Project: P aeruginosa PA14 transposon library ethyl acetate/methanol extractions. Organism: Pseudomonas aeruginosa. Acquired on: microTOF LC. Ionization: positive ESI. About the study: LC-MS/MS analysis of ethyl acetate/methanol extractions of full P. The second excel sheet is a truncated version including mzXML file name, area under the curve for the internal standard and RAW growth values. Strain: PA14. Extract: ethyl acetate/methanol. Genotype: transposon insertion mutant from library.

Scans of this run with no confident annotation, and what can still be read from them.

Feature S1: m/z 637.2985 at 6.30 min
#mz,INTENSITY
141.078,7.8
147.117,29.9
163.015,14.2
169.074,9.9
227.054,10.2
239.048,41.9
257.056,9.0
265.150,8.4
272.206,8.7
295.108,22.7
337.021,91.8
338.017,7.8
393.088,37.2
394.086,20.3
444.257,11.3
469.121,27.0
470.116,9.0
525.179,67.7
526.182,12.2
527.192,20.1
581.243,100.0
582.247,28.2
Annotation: Best ion formula, uncertain: C23H46N6NaO13+.
Possible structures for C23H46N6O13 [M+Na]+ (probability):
  0.18 Neomycin, NCC1OC(OC2C(CO)OC(OC3C(O)C(N)CC(N)C3OC3OC(CN)C(O)C(O)C3N)C2O)C(N)C(O)C1O
  0.82 other
Peak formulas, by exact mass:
  141.078 C5H9N4O+
  147.117 C11H15+
  394.086 C9H17N5NaO11+
  525.179 C15H30N6NaO13+
  581.243 C19H38N6NaO13+

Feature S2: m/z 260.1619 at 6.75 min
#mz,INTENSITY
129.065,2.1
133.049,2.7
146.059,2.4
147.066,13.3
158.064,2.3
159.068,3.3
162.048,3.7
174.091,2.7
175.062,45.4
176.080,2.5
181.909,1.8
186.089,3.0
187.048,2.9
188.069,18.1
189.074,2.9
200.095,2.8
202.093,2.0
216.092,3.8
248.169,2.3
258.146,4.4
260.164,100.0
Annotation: [M+H]+ of C16H21NO2; best candidate, uncertain: 2-heptyl-3-hydroxy-4(1H)-Quinolone, CCCCCCCc1nc2ccccc2c(O)c1O. Likely class: Quinolines and derivatives.
Possible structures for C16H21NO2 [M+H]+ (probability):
  0.61 2-heptyl-3-hydroxy-4(1H)-Quinolone, CCCCCCCc1nc2ccccc2c(O)c1O
  0.05 2-heptan-2-yl-3-hydroxy-1H-quinolin-4-one, CCCCCC(C)c1[nH]c2ccccc2c(=O)c1O
  0.34 other
Peak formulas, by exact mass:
  146.059 C9H8NO+
  174.091 C11H12NO+
  188.069 C11H10NO2+
  260.164 C16H22NO2+ (precursor)

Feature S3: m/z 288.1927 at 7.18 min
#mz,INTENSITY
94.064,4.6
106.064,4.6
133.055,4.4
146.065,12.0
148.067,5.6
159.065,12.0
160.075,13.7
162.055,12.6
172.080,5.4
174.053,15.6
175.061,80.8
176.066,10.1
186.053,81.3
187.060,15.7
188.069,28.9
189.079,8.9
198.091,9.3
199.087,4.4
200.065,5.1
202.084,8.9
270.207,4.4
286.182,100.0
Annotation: Composition C18H26NO2+; not identified further.

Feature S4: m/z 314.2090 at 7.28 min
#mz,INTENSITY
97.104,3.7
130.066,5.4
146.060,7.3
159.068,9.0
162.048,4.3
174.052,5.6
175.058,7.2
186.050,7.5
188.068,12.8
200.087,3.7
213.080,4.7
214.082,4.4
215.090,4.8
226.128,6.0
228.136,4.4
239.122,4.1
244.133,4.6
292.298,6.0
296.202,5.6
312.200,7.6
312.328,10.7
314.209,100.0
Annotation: Best ion formula, uncertain: C20H28NO2+.

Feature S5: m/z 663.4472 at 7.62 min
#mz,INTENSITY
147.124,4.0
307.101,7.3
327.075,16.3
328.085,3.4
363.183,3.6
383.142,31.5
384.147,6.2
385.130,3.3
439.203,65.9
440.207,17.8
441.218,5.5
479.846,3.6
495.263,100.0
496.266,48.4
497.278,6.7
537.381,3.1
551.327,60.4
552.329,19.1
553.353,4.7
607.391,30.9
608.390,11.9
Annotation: [M+H]+ of C42H63O4P, probably Tris(2,4-di-tert-butylphenyl)phosphate, CC(C)(C)c1ccc(OP(=O)(Oc2ccc(C(C)(C)C)cc2C(C)(C)C)Oc2ccc(C(C)(C)C)cc2C(C)(C)C)c(C(C)(C)C)c1. Likely class: Organic phosphoric acids and derivatives.
Possible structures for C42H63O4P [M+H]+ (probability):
  0.82 Tris(2,4-di-tert-butylphenyl)phosphate, CC(C)(C)c1ccc(OP(=O)(Oc2ccc(C(C)(C)C)cc2C(C)(C)C)Oc2ccc(C(C)(C)C)cc2C(C)(C)C)c(C(C)(C)C)c1
  0.18 other
Peak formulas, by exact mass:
  327.075 C18H16O4P+
  383.142 C22H24O4P+
  439.203 C26H32O4P+
  441.218 C26H34O4P+
  495.263 C30H40O4P+
  497.278 C30H42O4P+
  551.327 C34H48O4P+
  607.391 C38H56O4P+

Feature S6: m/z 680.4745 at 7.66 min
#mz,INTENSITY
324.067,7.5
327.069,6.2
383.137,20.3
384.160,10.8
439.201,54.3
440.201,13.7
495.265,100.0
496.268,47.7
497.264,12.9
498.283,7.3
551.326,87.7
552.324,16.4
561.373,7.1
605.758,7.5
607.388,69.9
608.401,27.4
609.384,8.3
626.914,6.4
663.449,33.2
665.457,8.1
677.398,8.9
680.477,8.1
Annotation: [M+NH4]+ of C42H63O4P, probably Tris(2,4-di-tert-butylphenyl)phosphate, CC(C)(C)c1ccc(OP(=O)(Oc2ccc(C(C)(C)C)cc2C(C)(C)C)Oc2ccc(C(C)(C)C)cc2C(C)(C)C)c(C(C)(C)C)c1.
Possible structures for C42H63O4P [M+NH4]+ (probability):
  0.77 Tris(2,4-di-tert-butylphenyl)phosphate, CC(C)(C)c1ccc(OP(=O)(Oc2ccc(C(C)(C)C)cc2C(C)(C)C)Oc2ccc(C(C)(C)C)cc2C(C)(C)C)c(C(C)(C)C)c1
  0.23 other
Peak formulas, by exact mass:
  383.137 C22H24O4P+
  439.201 C26H32O4P+
  440.201 C25H31NO4P+
  495.265 C30H40O4P+
  551.326 C34H48O4P+
  552.324 C33H47NO4P+
  607.388 C38H56O4P+
  663.449 C42H64O4P+
  680.477 C42H67NO4P+ (precursor)

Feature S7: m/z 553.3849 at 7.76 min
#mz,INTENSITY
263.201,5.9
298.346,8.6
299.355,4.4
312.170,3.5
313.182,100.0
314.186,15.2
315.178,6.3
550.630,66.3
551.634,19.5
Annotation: Best ion formula, uncertain: C30H58NaO5S+.

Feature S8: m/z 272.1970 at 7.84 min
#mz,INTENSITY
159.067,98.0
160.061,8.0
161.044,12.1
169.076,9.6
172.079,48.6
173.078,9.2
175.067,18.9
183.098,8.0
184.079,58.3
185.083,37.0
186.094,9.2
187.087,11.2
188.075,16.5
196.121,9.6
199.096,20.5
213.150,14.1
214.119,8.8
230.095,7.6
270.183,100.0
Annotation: Reads as magnesium adduct ion (MgC13H27N3Na+). A better scan would help confirm this.

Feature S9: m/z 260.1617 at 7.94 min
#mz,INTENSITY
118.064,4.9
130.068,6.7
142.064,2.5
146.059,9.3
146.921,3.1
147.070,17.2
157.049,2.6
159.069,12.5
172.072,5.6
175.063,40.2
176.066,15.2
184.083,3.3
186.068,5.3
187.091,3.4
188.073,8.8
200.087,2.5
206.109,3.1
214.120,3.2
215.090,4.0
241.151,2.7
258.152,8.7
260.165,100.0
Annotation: Tentatively 2-heptyl-3-hydroxy-4(1H)-Quinolone, CCCCCCCc1nc2ccccc2c(O)c1O or a related isomer (C16H21NO2, [M+H]+).
Possible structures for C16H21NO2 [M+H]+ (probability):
  0.44 2-heptyl-3-hydroxy-4(1H)-Quinolone, CCCCCCCc1nc2ccccc2c(O)c1O
  0.56 other
Peak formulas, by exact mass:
  118.064 C8H8N+
  142.064 C10H8N+
  146.059 C9H8NO+
  260.165 C16H22NO2+ (precursor)

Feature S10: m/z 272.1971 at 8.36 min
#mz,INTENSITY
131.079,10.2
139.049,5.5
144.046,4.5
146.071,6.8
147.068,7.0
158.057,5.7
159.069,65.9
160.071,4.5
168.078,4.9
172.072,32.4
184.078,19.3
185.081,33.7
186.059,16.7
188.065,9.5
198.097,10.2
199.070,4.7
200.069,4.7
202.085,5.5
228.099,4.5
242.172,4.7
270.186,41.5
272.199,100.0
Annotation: Reads as magnesium adduct ion (MgC13H27N3Na+). A better scan would help confirm this.

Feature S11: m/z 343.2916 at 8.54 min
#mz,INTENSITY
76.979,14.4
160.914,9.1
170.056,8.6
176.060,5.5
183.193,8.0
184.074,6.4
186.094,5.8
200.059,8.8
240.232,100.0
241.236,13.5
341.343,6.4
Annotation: Best ion formula, uncertain: C19H39N2O3+.
Peak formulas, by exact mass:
  240.232 C15H30NO+
